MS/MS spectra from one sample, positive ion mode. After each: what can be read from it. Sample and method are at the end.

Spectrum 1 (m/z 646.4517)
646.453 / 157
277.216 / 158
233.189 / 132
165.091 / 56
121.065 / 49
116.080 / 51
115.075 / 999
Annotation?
Tentatively CCCCCCCCc1ccc(OCCOCCOCCOCCOCCOCCOCCOCCOC(=O)CCC)cc1 (C34H60O10, [M+NH4]+). Likely class: Benzene and substituted derivatives. Observed at 460 s.
Peak formulas, by exact mass: 646.453 C34H64NO10+ precursor | 277.216 C18H29O2+ | 233.189 C16H25O+ | 165.091 C10H13O2+ | 121.065 C8H9O+ | 115.075 C6H11O2+
Chance of each structure: CCCCCCCCc1ccc(OCCOCCOCCOCCOCCOCCOCCOCCOC(=O)CCC)cc1 as [M+NH4]+: 70% | CCCCCCCCc1ccc(OCCOCCOCCOCCOCCOCCOCCOCCOCCOCCN)cc1 as [M+H]+: 5% | C=COCCOCCOCCOCCOCCOCCOCCOCCOCCOc1ccc(CCCCCCCC)cc1 as [M+NH4]+: 5% | something else: 20%

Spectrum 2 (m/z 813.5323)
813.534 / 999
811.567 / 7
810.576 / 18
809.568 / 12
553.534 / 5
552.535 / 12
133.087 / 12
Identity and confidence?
Ion formula probably C42H78NaO13+. This ion alone may not settle the call. Observed at 460 s.

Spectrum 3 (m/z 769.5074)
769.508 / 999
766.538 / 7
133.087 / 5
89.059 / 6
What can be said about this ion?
Composition C40H74NaO12+; not identified further. This ion alone may not settle the call. Observed at 461 s.

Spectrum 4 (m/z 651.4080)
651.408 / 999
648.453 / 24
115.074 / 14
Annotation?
Composition C34H60NaO10+; not identified further. This ion alone may not settle the call. Observed at 462 s.

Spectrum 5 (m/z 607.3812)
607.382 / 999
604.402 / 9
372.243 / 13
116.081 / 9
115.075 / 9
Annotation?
Composition C32H56NaO9+; not identified further. This ion alone may not settle the call. Observed at 463 s.

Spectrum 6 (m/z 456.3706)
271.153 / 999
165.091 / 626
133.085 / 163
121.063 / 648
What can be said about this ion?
C26H50NO5+; most likely C26H46O5 as [M+NH4]+. No structure assigned. Observed at 470 s.
Peak formulas, by exact mass: 271.153 C14H23O5+ | 165.091 C10H13O2+
Chance of each structure for C26H46O5 [M+NH4]+: 2-[2-[2-(2-dodecoxyethoxy)ethoxy]ethoxy]ethoxybenzene, CCCCCCCCCCCCOCCOCCOCCOCCOc1ccccc1: 45% | something else: 55%

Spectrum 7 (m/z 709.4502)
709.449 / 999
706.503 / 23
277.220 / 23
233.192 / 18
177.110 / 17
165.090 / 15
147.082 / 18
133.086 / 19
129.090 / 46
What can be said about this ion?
Composition C37H66NaO11+; not identified further. This ion alone may not settle the call. Observed at 473 s.

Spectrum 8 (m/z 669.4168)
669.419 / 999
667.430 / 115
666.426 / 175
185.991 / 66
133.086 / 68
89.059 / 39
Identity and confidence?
Ion formula probably C34H62NaO11+. This ion alone may not settle the call. Observed at 478 s.

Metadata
Organism or sample type: Homo sapiens
Acquired on: maXis
Study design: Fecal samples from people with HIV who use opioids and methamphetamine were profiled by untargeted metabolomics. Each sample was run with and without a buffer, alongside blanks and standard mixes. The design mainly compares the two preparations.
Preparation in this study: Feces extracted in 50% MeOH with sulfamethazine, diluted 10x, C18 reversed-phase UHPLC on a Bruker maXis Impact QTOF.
Method: C18 RP-UHPLC, Bruker maXis Impact
Extract: 50% methanol
Material: feces
Treatment: with buffer
Clinical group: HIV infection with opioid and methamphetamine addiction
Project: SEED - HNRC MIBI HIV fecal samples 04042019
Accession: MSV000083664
